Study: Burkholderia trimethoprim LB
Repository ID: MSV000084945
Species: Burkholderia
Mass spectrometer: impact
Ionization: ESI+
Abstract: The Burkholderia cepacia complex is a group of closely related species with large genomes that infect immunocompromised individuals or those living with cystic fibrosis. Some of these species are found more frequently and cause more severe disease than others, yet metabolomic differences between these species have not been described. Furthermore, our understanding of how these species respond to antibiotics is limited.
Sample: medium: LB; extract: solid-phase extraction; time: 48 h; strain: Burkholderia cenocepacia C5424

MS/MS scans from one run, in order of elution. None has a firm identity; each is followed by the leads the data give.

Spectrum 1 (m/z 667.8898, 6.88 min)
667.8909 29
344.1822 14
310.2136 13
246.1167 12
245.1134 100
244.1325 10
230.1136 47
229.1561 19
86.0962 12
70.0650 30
Fragments with one fitting formula: 86.0962 C5H12N+, 70.0650 C4H8N+. Possible markers: 70.0650 (proline immonium). No confident formula. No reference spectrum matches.

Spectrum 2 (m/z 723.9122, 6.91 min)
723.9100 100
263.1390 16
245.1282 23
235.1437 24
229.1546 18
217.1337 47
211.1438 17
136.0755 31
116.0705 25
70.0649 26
Fragments with one fitting formula: 136.0755 C8H10NO+, 116.0705 C5H10NO2+, 70.0649 C4H8N+. Possible markers: 136.0755 (tyrosine immonium), 70.0649 (proline immonium). No confident formula. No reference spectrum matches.

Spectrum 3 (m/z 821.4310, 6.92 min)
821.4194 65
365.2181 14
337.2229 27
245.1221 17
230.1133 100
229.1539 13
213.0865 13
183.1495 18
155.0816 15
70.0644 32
Fragments with one fitting formula: 155.0816 C7H11N2O2+, 70.0644 C4H8N+. Possible markers: 70.0644 (proline immonium). No confident formula. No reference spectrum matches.

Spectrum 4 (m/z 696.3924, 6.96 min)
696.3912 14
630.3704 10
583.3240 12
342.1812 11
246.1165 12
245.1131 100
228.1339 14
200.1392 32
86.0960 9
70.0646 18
Fragments with one fitting formula: 86.0960 C5H12N+, 70.0646 C4H8N+. Possible markers: 70.0646 (proline immonium). No confident formula. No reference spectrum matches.

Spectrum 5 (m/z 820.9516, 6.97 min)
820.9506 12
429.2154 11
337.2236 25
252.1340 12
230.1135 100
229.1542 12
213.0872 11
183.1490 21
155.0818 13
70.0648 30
Fragments with one fitting formula: 155.0818 C7H11N2O2+, 70.0648 C4H8N+. Possible markers: 70.0648 (proline immonium). No confident formula. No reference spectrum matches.

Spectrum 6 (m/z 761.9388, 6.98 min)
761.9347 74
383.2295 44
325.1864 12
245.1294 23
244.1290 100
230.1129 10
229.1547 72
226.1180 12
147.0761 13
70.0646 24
Fragments with one fitting formula: 147.0761 C5H11N2O3+, 70.0646 C4H8N+. Possible markers: 70.0646 (proline immonium). No confident formula. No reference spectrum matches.

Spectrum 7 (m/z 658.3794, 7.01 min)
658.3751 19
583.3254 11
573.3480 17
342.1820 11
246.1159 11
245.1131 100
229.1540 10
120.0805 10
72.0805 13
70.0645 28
Fragments with one fitting formula: 120.0805 C8H10N+, 72.0805 C4H10N+, 70.0645 C4H8N+. Possible markers: 70.0645 (proline immonium). No confident formula. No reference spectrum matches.

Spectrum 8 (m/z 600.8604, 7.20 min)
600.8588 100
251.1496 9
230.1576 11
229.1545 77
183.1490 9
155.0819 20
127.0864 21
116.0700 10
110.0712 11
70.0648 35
Fragments with one fitting formula: 155.0819 C7H11N2O2+, 127.0864 C6H11N2O+, 116.0700 C5H10NO2+, 110.0712 C5H8N3+, 70.0648 C4H8N+. Possible markers: 70.0648 (proline immonium). No confident formula. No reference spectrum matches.

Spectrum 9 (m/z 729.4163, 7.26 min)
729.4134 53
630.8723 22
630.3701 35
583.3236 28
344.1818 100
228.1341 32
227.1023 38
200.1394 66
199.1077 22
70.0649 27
Fragments with one fitting formula: 70.0649 C4H8N+. Possible markers: 70.0649 (proline immonium). No confident formula. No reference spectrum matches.

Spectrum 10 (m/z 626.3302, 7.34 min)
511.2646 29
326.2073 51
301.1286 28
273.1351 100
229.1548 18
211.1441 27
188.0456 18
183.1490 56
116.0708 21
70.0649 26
Ion C31H44N7O7+, likely [M+H]+ of C31H43N7O7; structure open. Confidence 0.81.
Peaks: 70.0649 = C4H8N+; 116.0708 = C5H10NO2+; 188.0456 = C9H6N3O2+; 211.1441 = C11H19N2O2+; 273.1351 = C14H17N4O2+; 511.2646 = C26H35N6O5+

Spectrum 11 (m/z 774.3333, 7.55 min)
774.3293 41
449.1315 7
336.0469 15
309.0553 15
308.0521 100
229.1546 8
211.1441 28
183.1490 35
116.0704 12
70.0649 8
Fragments with one fitting formula: 116.0704 C5H10NO2+, 70.0649 C4H8N+. No confident formula. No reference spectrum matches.

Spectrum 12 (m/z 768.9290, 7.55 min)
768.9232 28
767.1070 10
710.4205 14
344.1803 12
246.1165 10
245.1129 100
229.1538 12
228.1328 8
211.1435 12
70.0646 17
Fragments with one fitting formula: 70.0646 C4H8N+. Possible markers: 70.0646 (proline immonium). No confident formula. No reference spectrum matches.

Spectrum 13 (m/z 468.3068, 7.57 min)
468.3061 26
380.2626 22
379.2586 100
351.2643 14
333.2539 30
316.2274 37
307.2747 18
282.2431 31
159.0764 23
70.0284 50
Ranked ion formulas (unconfirmed): C24H42N3O6+, score 0.50. If right, neutral C24H41N3O6, [M+H]+. Assuming C24H42N3O6+: fragment formulas: 379.2586 C21H35N2O4+, 351.2643 C20H35N2O3+, 333.2539 C20H33N2O2+, 316.2274 C20H30NO2+, 307.2747 C19H35N2O+, 282.2431 C17H32NO2+, 159.0764 C6H11N2O3+, 70.0284 C3H4NO+. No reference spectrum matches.

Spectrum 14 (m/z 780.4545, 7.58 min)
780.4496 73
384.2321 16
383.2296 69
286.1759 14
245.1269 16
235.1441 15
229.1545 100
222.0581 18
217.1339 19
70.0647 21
Fragments with one fitting formula: 70.0647 C4H8N+. Possible markers: 70.0647 (proline immonium). No confident formula. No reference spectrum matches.

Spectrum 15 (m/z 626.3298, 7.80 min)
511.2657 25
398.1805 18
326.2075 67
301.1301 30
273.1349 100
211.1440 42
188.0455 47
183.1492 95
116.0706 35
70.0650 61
Ion C31H44N7O7+, likely [M+H]+ of C31H43N7O7; structure open. Confidence 0.81.
Peaks: 70.0650 = C4H8N+; 116.0706 = C5H10NO2+; 188.0455 = C9H6N3O2+; 211.1440 = C11H19N2O2+; 273.1349 = C14H17N4O2+; 398.1805 = C20H24N5O4+; 511.2657 = C26H35N6O5+

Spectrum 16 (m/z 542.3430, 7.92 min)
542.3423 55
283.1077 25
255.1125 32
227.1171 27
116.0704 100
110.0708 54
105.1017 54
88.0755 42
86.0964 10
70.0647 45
Fragments with one fitting formula: 116.0704 C5H10NO2+, 110.0708 C5H8N3+, 105.1017 C4H13N2O+, 88.0755 C4H10NO+, 86.0964 C5H12N+, 70.0647 C4H8N+. Possible markers: 110.0708 (histidine immonium), 70.0647 (proline immonium). Ranked ion formulas (unconfirmed): C27H48N3O8+, score 0.17. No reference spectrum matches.

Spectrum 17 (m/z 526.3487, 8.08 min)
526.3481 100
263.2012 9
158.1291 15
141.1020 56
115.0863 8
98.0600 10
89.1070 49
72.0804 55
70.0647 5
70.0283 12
Ranked ion formulas (unconfirmed): C27H48N3O7+, score 0.56. If right, neutral C27H47N3O7, [M+H]+. Assuming C27H48N3O7+: assigned ions: 263.2012 C17H27O2+, 158.1291 C7H16N3O+, 141.1020 C7H13N2O+, 115.0863 C5H11N2O+, 98.0600 C5H8NO+, 89.1070 C4H13N2+, 72.0804 C4H10N+, 70.0647 C4H8N+, 70.0283 C3H4NO+. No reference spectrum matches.

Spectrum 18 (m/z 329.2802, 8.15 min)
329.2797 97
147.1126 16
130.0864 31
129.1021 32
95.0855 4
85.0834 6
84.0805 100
[M+H]+ of C18H36N2O3; a weak lead is Lauroyl Lysine, CCCCCCCCCCCC(=O)NCCCCC(N)C(=O)O or something close to it. Confidence 0.63.
Peaks: 84.0805 = C5H10N+; 129.1021 = C6H13N2O+; 130.0864 = C6H12NO2+; 147.1126 = C6H15N2O2+; 329.2797 = C18H37N2O3+ (precursor)
Candidates for C18H36N2O3 [M+H]+, with the chance of each: Lauroyl Lysine, CCCCCCCCCCCC(=O)NCCCCC(N)C(=O)O 63%; Lys-C12:0, CCCCCCCCCCCC(=O)NC(CCCCN)C(=O)O 10%; none of these 27%

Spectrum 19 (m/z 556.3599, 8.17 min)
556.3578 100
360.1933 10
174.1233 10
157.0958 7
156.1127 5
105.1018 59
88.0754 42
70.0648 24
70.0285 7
Fragments with one fitting formula: 174.1233 C7H16N3O2+, 156.1127 C7H14N3O+, 105.1018 C4H13N2O+, 88.0754 C4H10NO+, 70.0648 C4H8N+, 70.0285 C3H4NO+. Possible markers: 70.0648 (proline immonium). No confident formula. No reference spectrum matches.

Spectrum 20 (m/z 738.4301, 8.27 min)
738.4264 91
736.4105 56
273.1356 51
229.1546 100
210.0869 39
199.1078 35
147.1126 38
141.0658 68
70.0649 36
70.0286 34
Fragments with one fitting formula: 147.1126 C6H15N2O2+, 141.0658 C6H9N2O2+, 70.0649 C4H8N+, 70.0286 C3H4NO+. Possible markers: 70.0649 (proline immonium). No confident formula. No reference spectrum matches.

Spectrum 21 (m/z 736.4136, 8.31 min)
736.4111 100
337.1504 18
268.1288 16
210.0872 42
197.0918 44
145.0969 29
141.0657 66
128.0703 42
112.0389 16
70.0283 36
Fragments with one fitting formula: 145.0969 C6H13N2O2+, 141.0657 C6H9N2O2+, 128.0703 C6H10NO2+, 112.0389 C5H6NO2+, 70.0283 C3H4NO+. Ranked ion formulas (unconfirmed): C39H59N3NaO9+, score 0.28. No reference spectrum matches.

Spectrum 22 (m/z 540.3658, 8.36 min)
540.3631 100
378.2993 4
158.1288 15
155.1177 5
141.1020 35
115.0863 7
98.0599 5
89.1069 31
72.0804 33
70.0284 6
Fragments with one fitting formula: 158.1288 C7H16N3O+, 155.1177 C8H15N2O+, 141.1020 C7H13N2O+, 115.0863 C5H11N2O+, 98.0599 C5H8NO+, 89.1069 C4H13N2+, 72.0804 C4H10N+, 70.0284 C3H4NO+. Ranked ion formulas (unconfirmed): C28H50N3O7+, score 0.14. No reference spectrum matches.

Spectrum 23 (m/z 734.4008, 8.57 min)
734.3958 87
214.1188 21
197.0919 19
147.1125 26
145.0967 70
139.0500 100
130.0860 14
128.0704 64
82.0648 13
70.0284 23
Fragments with one fitting formula: 147.1125 C6H15N2O2+, 145.0967 C6H13N2O2+, 139.0500 C6H7N2O2+, 130.0860 C6H12NO2+, 128.0704 C6H10NO2+, 82.0648 C5H8N+, 70.0284 C3H4NO+. No confident formula. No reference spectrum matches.

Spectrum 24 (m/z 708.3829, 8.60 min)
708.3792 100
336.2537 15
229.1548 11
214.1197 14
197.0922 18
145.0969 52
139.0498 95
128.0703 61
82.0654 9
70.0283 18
Fragments with one fitting formula: 145.0969 C6H13N2O2+, 139.0498 C6H7N2O2+, 128.0703 C6H10NO2+, 82.0654 C5H8N+, 70.0283 C3H4NO+. No confident formula. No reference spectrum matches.

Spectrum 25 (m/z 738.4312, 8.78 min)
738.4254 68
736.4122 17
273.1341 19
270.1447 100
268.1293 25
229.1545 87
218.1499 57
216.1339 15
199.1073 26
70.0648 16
Fragments with one fitting formula: 70.0648 C4H8N+. Possible markers: 70.0648 (proline immonium). No confident formula. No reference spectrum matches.

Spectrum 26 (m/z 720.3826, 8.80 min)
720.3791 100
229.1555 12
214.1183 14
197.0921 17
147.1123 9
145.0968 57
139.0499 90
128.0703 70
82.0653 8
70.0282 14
Fragments with one fitting formula: 147.1123 C6H15N2O2+, 145.0968 C6H13N2O2+, 139.0499 C6H7N2O2+, 128.0703 C6H10NO2+, 82.0653 C5H8N+, 70.0282 C3H4NO+. No confident formula. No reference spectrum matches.

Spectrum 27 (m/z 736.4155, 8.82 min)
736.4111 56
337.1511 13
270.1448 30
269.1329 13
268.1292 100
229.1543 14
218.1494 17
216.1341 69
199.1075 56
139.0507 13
Ranked ion formulas (unconfirmed): C36H63KN3O10+, score 0.18. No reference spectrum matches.

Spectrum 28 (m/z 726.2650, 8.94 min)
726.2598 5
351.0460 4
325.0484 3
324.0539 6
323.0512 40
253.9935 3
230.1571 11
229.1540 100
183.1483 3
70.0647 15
Fragments with one fitting formula: 70.0647 C4H8N+. Possible markers: 70.0647 (proline immonium). No confident formula. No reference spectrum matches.

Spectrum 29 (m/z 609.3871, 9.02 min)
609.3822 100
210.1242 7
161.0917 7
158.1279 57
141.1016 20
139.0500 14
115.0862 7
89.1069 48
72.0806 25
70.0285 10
Fragments with one fitting formula: 161.0917 C6H13N2O3+, 139.0500 C6H7N2O2+, 115.0862 C5H11N2O+, 89.1069 C4H13N2+, 72.0806 C4H10N+, 70.0285 C3H4NO+. No confident formula. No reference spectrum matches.

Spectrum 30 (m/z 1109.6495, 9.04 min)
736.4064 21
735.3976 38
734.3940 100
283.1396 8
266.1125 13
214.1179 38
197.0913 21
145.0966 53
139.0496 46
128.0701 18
Fragments with one fitting formula: 145.0966 C6H13N2O2+, 139.0496 C6H7N2O2+, 128.0701 C6H10NO2+. No confident formula. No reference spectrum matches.
